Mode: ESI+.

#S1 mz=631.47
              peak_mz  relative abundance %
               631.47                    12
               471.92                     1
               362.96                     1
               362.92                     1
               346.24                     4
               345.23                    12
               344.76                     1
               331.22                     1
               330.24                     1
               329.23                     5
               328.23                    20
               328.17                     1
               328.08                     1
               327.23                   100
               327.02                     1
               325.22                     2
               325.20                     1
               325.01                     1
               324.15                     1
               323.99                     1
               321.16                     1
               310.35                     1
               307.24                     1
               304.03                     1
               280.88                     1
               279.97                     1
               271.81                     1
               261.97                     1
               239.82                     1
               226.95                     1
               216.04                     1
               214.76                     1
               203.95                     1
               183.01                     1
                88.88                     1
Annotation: Best ion formula, uncertain: C40H64NaO4+. Elutes at 491 s.

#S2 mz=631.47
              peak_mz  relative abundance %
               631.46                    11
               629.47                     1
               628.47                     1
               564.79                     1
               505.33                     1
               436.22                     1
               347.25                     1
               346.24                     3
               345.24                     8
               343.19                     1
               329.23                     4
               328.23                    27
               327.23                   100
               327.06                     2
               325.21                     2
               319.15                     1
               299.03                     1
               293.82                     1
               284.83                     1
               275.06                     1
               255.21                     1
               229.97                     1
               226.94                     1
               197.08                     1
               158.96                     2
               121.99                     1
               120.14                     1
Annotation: Best ion formula, uncertain: C40H64NaO4+. Elutes at 493 s.

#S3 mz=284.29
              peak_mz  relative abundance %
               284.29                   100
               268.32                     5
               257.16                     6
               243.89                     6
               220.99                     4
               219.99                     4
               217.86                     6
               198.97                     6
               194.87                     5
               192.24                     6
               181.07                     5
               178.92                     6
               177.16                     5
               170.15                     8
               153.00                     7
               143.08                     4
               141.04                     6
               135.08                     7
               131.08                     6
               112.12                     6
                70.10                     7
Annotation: Best ion formula, uncertain: C18H38NO+. This scan alone may not settle the call. Elutes at 623 s.

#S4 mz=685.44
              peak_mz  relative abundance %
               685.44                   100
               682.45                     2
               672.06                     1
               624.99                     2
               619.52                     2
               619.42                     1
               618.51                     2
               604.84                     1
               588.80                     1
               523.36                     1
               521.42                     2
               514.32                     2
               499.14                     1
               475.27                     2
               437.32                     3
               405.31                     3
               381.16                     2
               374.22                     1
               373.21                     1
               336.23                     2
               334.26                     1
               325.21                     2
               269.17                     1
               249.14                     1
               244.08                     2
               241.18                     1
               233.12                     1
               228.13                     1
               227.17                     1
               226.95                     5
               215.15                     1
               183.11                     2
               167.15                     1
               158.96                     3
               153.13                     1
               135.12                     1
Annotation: Best ion formula, uncertain: C42H63NaO4P+. Another ion of the same compound would help confirm this. Elutes at 713 s.

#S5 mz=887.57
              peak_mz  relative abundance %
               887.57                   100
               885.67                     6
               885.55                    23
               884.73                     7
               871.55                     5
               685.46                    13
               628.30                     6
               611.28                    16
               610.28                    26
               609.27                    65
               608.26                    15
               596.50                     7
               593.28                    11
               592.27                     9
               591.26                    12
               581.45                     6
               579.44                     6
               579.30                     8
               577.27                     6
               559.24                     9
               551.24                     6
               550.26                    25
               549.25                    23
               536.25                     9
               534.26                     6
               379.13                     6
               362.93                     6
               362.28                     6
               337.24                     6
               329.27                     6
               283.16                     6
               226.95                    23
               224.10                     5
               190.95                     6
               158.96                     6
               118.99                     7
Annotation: Best ion formula, uncertain: C55H75N4O6+. Class: Tetrapyrroles and derivatives. Elutes at 716 s.
Candidates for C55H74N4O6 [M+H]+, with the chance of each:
Bacteriochlorophyll B, CC=C1c2cc3[nH]c4c(c3C)C(=O)C(C(=O)OC)c4c3nc(cc4[nH]c(cc(n2)C1C)c(C(C)=O)c4C)C(C)C3CCC(=O)OCC=C(C)CCCC(C)CCCC(C)CCCC(C)C: 0.19
C=Cc1c2[nH]c(c1C)C=C1NC(=C3c4[nH]c(c(C)c4C(=O)C3C(=O)OC)C=c3[nH]c(c(C=O)c3CC)=C2)C(CCC(=O)OCC=C(C)CCCC(C)CCCC(C)CCCC(C)C)C1C: 0.05
C=Cc1c(=CO)c2cc3nc(c4c5nc(cc6[nH]c(cc1[nH]2)c(C)c6CC)=C(C)C5=C(O)C4C(=O)OC)C(CCC(=O)OCC=C(C)CCCC(C)CCCC(C)CCCC(C)C)C3C: 0.04
not listed: 0.72

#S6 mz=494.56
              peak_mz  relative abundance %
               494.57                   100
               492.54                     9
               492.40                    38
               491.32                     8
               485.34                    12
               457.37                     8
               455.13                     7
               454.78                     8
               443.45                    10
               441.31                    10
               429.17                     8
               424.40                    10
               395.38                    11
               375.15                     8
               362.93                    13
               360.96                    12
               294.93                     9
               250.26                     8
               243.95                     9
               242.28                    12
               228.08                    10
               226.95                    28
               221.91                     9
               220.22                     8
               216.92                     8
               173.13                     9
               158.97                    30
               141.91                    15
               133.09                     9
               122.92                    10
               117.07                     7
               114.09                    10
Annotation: Best ion formula, uncertain: C34H72N+. This scan alone may not settle the call. Elutes at 719 s.

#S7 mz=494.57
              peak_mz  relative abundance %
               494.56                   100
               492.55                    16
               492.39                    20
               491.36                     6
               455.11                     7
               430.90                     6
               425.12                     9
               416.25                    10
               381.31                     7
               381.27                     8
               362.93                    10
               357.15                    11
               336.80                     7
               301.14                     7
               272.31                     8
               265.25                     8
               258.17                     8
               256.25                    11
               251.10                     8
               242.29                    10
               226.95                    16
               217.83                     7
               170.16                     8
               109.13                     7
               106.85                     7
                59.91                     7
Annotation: Best ion formula, uncertain: C34H72N+. This scan alone may not settle the call. Elutes at 721 s.

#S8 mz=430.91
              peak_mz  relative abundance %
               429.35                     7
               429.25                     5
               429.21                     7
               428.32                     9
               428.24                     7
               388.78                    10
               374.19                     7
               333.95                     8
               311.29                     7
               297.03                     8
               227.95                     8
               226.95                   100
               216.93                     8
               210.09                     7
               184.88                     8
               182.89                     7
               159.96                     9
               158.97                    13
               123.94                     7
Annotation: Likely inorganic or metal-containing ion. Elutes at 727 s.

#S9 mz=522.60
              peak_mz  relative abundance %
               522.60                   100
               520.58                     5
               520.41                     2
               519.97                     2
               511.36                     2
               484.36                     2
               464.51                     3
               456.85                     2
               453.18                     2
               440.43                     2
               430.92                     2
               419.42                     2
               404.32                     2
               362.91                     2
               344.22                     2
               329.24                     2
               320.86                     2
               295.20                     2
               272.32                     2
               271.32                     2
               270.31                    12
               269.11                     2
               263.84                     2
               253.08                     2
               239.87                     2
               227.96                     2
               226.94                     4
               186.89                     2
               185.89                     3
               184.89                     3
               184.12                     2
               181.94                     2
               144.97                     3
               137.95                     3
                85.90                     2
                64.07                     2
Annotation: Best ion formula, uncertain: C36H76N+. Elutes at 751 s.

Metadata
Species: Cyanobacteria
Mass spectrometer: maXis
Method: maXis instrument
Study: Cyanobacterial collection Plate31
Keywords: cyanobacteria
Accession: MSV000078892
